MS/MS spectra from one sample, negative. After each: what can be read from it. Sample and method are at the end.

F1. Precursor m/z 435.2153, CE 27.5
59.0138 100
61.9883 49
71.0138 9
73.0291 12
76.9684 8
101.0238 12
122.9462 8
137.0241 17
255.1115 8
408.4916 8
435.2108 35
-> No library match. No confident formula. Fragments with one fitting formula: 137.0241 C7H5O3-, 73.0291 C3H5O2-, 71.0138 C3H3O2-, 59.0138 C2H3O2-.

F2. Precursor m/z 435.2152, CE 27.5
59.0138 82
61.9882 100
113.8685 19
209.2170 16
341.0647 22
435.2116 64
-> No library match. No confident formula. Fragments with one fitting formula: 59.0138 C2H3O2-.

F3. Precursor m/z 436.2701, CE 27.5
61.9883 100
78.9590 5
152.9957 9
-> Best ion formula, uncertain: C24H38NO6-. Confidence 0.61.

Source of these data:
Organism listed for the study: Ardisia japonica
Mass spectrometer: Q Exactive
Title: Reference metabolome of Ardisia japonica, several tissues, redundant spectra removed
